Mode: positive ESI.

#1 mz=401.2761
strong (>30%): 86.097 [C5H12N+] 199.181 [C11H23N2O+]
medium (5-30%): 70.065 [C4H8N+] 72.081 [C4H10N+] 84.081 [C5H10N+] 87.100 91.889 116.071 [C5H10NO2+] 129.066 [C5H9N2O2+] 129.103 [C6H13N2O+] 187.087 [C11H11N2O+] 209.108 [C14H13N2+ (C5H24N2O5 lost)] 227.176 [C12H23N2O2+ (C7H14N2O3 lost)] 260.139 288.134
weak (<5%): 75.925 84.044 108.125 111.044 118.087 123.081 128.070 129.055 132.081 137.862 147.066 162.029 164.029 171.113 175.108 187.145 [C9H19N2O2+] 200.185 251.139 285.123 288.192 379.257
What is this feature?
Tentative composition C19H37N4O5+. Retention 2.6 min.

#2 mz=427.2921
strong (>30%): 70.065 [C4H8N+] 86.096 [C5H12N+] 116.071 [C5H10NO2+] 215.139 [C10H19N2O3+]
medium (5-30%): 72.081 [C4H10N+] 74.060 [C3H8NO+] 75.990 80.987 81.030 81.939 84.081 [C5H10N+] 197.038 204.023 236.843 253.759 262.845 273.725 339.101
Best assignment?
Tentative composition C21H39N4O5+. Retention 2.6 min.

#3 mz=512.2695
strong (>30%): 95.086 [C7H11+] 107.086 [C8H11+] 126.022 [C2H8NO3S+] 251.180 [C19H23+] 269.190 [C19H25O+] 305.227 [C23H29+] 323.237 [C23H31O+ (C3H11NO6S lost)] 333.222 [C24H29O+ (C2H13NO6S lost)] 351.231 [C24H31O2+ (C2H11NO5S lost)]
medium (5-30%): 70.065 [C4H8N+] 81.070 [C6H9+] 86.096 [C5H12N+] 91.889 93.070 [C7H9+] 105.070 [C8H9+] 109.101 [C8H13+] 131.086 [C10H11+] 133.102 [C10H13+] 135.117 [C10H15+] 143.086 [C11H11+] 145.102 [C11H13+] 147.117 [C11H15+] 155.086 [C12H11+] 157.102 [C12H13+] 159.117 [C12H15+] 161.096 [C11H13O+] 169.102 [C13H13+] 195.118 [C15H15+] 197.133 [C15H17+] 209.133 [C16H17+] 211.148 [C16H19+] 263.180 [C20H23+] 324.239 334.224 458.236 [C26H36NO4S+ (3 H2O lost)] 476.247 [C26H38NO5S+ (2 H2O lost)]
What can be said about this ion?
Tentative composition C26H42NO7S+. Retention 2.8 min.

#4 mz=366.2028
strong (>30%): 86.097 [C5H12N+] 157.123 [C9H17O2+] 173.129 [C8H17N2O2+ (C10H11NO3 lost)]
medium (5-30%): 69.070 [C5H9+] 84.081 [C5H10N+] 87.056 [C3H7N2O+] 111.117 [C8H15+] 120.081 [C8H10N+] 139.112 [C9H15O+] 166.087 [C9H12NO2+] 174.132 201.124 [C9H17N2O3+ (C9H11NO2 lost)] 269.130 [C16H17N2O2+ (C2H11NO3 lost)] 276.172 [C15H22N3O2+ (C3H6O3 lost)] 287.140 [C16H19N2O3+ (C2H9NO2 lost)]
weak (<5%): 60.045 [C2H6NO+] 72.045 80.014 87.100 97.065 [C6H9O+] 123.081 138.056 139.066 141.019 [C6H5O4+] 147.044 [C9H7O2+] 161.133 233.165 [C14H21N2O+ (C4H7NO4 lost)]
Annotation?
Tentatively Ser-Leu-Phe, CC(C)CC(NC(=O)C(N)CO)C(=O)NC(Cc1ccccc1)C(=O)O or a related isomer (C18H27N3O5, [M+H]+). Class: Polypeptides. Retention 2.8 min.
Candidates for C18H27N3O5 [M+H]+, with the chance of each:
  Ser-Leu-Phe, CC(C)CC(NC(=O)C(N)CO)C(=O)NC(Cc1ccccc1)C(=O)O, p=0.25
  Ser-Ile-Phe, CCC(C)C(NC(=O)C(N)CO)C(=O)NC(Cc1ccccc1)C(=O)O, p=0.07
  not listed, p=0.68

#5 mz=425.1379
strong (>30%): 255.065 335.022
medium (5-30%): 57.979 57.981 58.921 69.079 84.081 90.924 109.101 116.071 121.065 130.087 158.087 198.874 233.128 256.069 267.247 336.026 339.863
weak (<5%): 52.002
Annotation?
Candidate ion formulas, none certain: C19H25N2O7S+ (47% of fragment height). Fragments with one fitting formula: 130.087 C6H12NO2+, 121.065 C8H9O+, 116.071 C5H10NO2+, 109.101 C8H13+, 84.081 C5H10N+. Retention 3.0 min.

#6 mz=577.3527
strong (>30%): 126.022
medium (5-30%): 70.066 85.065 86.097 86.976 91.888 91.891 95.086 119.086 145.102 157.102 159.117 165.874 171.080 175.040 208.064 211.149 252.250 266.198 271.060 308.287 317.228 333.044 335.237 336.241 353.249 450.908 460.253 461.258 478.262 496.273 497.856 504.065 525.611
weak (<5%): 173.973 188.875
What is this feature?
Fragments with one fitting formula: 159.117 C12H15+, 157.102 C12H13+, 145.102 C11H13+, 119.086 C9H11+, 95.086 C7H11+, 86.097 C5H12N+, 85.065 C5H9O+, 70.066 C4H8N+. Retention 3.2 min.

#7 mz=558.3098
strong (>30%): 88.039 [C3H6NO2+] 126.022 [C2H8NO3S+] 152.038 [C4H10NO3S+]
medium (5-30%): 81.070 [C6H9+] 93.070 [C7H9+] 94.074 95.086 [C7H11+] 105.070 [C8H9+] 109.101 [C8H13+] 135.117 [C10H15+] 137.097 [C9H13O+] 147.117 [C11H15+] 159.117 [C12H15+] 161.133 [C12H17+] 163.112 [C11H15O+] 173.133 [C13H17+] 180.027 199.149 [C15H19+] 208.064 [C7H14NO4S+] 218.118 [C13H16NO2+] 225.163 [C17H21+] 317.226 319.242 335.237 337.253 353.249 355.263 [C24H35O2+] 371.258 [C24H35O3+ (C4H13NO5S lost)] 372.261 376.282 428.773 429.328 445.976 462.269 [C26H40NO4S+ (C2H8O4 lost)] 476.301 [C27H42NO6+ (CH6O2S lost)] 480.279 [C26H42NO5S+ (C2H6O3 lost)]
Which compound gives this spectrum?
Tentative composition C28H48NO8S+. Retention 3.3 min.

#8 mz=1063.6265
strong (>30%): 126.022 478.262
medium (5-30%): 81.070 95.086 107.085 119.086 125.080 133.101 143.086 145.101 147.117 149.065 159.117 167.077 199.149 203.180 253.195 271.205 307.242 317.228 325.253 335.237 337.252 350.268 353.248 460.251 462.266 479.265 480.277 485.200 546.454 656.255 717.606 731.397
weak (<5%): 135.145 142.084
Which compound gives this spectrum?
Fragments with one fitting formula: 159.117 C12H15+, 147.117 C11H15+, 145.101 C11H13+, 143.086 C11H11+, 133.101 C10H13+, 119.086 C9H11+, 107.085 C8H11+, 95.086 C7H11+, 81.070 C6H9+. Retention 3.4 min.

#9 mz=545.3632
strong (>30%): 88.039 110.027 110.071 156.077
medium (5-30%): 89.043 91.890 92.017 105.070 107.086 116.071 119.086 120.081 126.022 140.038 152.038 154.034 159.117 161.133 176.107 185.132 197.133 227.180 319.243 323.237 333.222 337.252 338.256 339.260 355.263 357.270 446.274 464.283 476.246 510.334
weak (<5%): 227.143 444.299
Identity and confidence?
Fragments with one fitting formula: 161.133 C12H17+, 159.117 C12H15+, 156.077 C6H10N3O2+, 120.081 C8H10N+, 119.086 C9H11+, 116.071 C5H10NO2+, 110.071 C5H8N3+, 107.086 C8H11+, 105.070 C8H9+, 88.039 C3H6NO2+. Retention 3.5 min.

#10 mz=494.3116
strong (>30%): 95.086 [C7H11+] 106.050 [C3H8NO3+] 126.022 159.117 [C12H15+] 307.243 317.226 [C24H29+ (C3H15NO7 lost)] 325.253 [C23H33O+ (C4H11NO6 lost)] 335.237 [C24H31O+ (C3H13NO6 lost)] 353.247 [C24H33O2+ (C3H11NO5 lost)]
medium (5-30%): 60.045 [C2H6NO+] 81.070 [C6H9+] 93.070 [C7H9+] 98.060 [C5H8NO+] 107.086 [C8H11+] 108.048 109.102 [C8H13+] 119.086 [C9H11+] 133.102 [C10H13+] 135.117 [C10H15+] 143.086 [C11H11+] 145.102 [C11H13+] 147.117 [C11H15+] 157.102 [C12H13+] 183.117 [C14H15+] 185.133 [C14H17+] 197.133 [C15H17+] 199.149 [C15H19+] 209.133 [C16H17+] 211.149 [C16H19+] 223.149 [C17H19+] 253.195 [C19H25+] 269.190 [C19H25O+] 308.246 322.238 [C19H32NO3+ (C8H12O4 lost)] 336.241 432.312 [C26H42NO4+ (CH2O3 lost)]
What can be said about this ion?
Likely formula C27H43NO7 ([M+H]+, ion C27H44NO7+). Class: Steroids and steroid derivatives. Retention 3.6 min.
Candidates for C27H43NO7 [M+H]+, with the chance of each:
  CC(=CCC(=O)NC(CO)C(=O)O)C1CCC2C3C(O)C(O)C4CC(O)CCC4(C)C3CCC12C (in silico), p=0.15
  not listed, p=0.85

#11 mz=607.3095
strong (>30%): 431.277 [C24H40NaO5+ (C6H8O6 lost)]
medium (5-30%): 86.097 91.888 113.938 186.872 187.964 199.022 [C6H8NaO6+] 238.293 288.774 432.281
Annotation?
Tentatively CC(CCC(=O)O)C1CCC2C3C(OC4OC(C(=O)O)C(O)C(O)C4O)C(O)C4CC(O)CCC4(C)C3CCC12C or a related isomer (C30H48O11, [M+Na]+). Class: Steroids and steroid derivatives. Another ion of the same compound would help confirm this. Retention 3.6 min.

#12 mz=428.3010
strong (>30%): 76.040 321.221 337.253 339.232 [C23H31O2+ (H11NO4 lost)] 357.243 [C23H33O3+ (H9NO3 lost)]
medium (5-30%): 81.070 [C6H9+] 85.065 [C5H9O+] 95.086 [C7H11+] 105.070 [C8H9+] 107.086 [C8H11+] 119.086 [C9H11+] 121.101 [C9H13+] 133.102 [C10H13+] 135.117 [C10H15+] 145.101 [C11H13+] 147.117 [C11H15+] 157.101 [C12H13+] 158.081 [C7H12NO3+] 159.117 [C12H15+] 161.133 [C12H17+] 171.117 [C13H15+] 173.133 [C13H17+] 185.133 [C14H17+] 199.149 [C15H19+] 211.149 [C16H19+] 213.164 [C16H21+] 239.143 257.154 293.226 [C22H29+ (CH13NO6 lost)] 319.242 322.225 340.235 355.263 358.246 375.253 [C23H35O4+ (2 H2O + NH3 lost)] 412.285
What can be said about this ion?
Tentative composition C23H42NO6+. Retention 3.6 min.

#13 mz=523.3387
strong (>30%): 133.061 [C4H9N2O3+] 148.004 337.253
medium (5-30%): 74.024 [C2H4NO2+] 83.086 [C6H11+] 87.056 [C3H7N2O+] 88.040 [C3H6NO2+] 95.086 [C7H11+] 109.101 [C8H13+] 119.016 121.101 [C9H13+] 123.051 133.102 [C10H13+] 135.117 [C10H15+] 145.102 [C11H13+] 147.117 [C11H15+] 149.133 [C11H17+] 157.102 [C12H13+] 172.061 [C7H10NO4+] 186.890 189.084 209.133 [C16H17+] 211.149 [C16H19+] 213.164 [C16H21+] 227.144 [C16H19O+] 227.180 [C17H23+] 295.206 312.276 319.243 320.246 338.256 424.287 [C27H38NO3+ (CH9NO4 lost)] 452.280 [C28H38NO4+ (H9NO3 lost)] 469.307 [C28H41N2O4+ (3 H2O lost)] 487.317 [C28H43N2O5+ (2 H2O lost)] 504.719
What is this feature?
Likely Asn-CA, CC(CCC(=O)NC(CC(N)=O)C(=O)O)C1CCC2C3C(O)CC4CC(O)CCC4(C)C3CC(O)C12C or a close isomer (C28H46N2O7, [M+H]+). Class: Steroids and steroid derivatives. Retention 3.7 min.
Candidates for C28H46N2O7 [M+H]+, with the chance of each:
  Asn-CA, CC(CCC(=O)NC(CC(N)=O)C(=O)O)C1CCC2C3C(O)CC4CC(O)CCC4(C)C3CC(O)C12C, p=0.13
  not listed, p=0.87

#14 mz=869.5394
strong (>30%): 445.256 [C24H38NaO6+] 446.260 447.272 [C24H40NaO6+]
medium (5-30%): 448.276
weak (<5%): 119.946 174.131 449.281 540.648 734.821
What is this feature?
Tentative composition C48H78NaO12+. Retention 3.7 min.

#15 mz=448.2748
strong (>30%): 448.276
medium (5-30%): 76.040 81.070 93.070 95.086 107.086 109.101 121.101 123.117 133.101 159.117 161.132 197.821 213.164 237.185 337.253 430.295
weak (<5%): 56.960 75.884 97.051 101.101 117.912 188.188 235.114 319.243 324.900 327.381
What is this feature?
Fragments with one fitting formula: 161.132 C12H17+, 159.117 C12H15+, 133.101 C10H13+, 123.117 C9H15+, 121.101 C9H13+, 109.101 C8H13+, 107.086 C8H11+, 97.051 C3H5N4+, 95.086 C7H11+, 93.070 C7H9+, 81.070 C6H9+, 76.040 C2H6NO2+. Retention 3.7 min.

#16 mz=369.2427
strong (>30%): 159.117 [C12H15+] 213.164 [C16H21+ (C8H12O3 lost)] 353.248 369.245 [precursor]
medium (5-30%): 67.055 [C5H7+] 81.070 [C6H9+] 93.070 [C7H9+] 95.086 [C7H11+] 101.060 [C5H9O2+] 105.070 [C8H9+] 107.086 [C8H11+] 109.101 [C8H13+] 119.086 [C9H11+] 121.101 [C9H13+] 123.081 [C8H11O+] 131.086 [C10H11+] 133.102 [C10H13+] 143.086 [C11H11+] 145.101 [C11H13+] 147.117 [C11H15+] 155.086 [C12H11+] 157.101 [C12H13+] 171.117 [C13H15+ (C11H18O3 lost)] 175.112 [C12H15O+ (C12H18O2 lost)] 185.133 [C14H17+ (C10H16O3 lost)] 197.133 [C15H17+ (C9H16O3 lost)] 199.149 [C15H19+ (C9H14O3 lost)] 211.148 [C16H19+ (C8H14O3 lost)] 215.143 [C15H19O+ (C9H14O2 lost)] 223.148 [C17H19+ (C7H14O3 lost)] 225.164 [C17H21+ (C7H12O3 lost)] 243.138 [C16H19O2+ (C8H14O lost)] 253.196 [C19H25+ (C5H8O3 lost)] 333.221 [C24H29O+ (2 H2O lost)] 335.237 351.232 [C24H31O2+ (H2O lost)]
Which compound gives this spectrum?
Composition C24H33O3+; not identified further. May be an in-source fragment. Retention 3.8 min.

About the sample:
Organism: Mus musculus
Acquired on: Q Exactive
Material: feces
Project: Mono-Colonized GF Reporter Mice
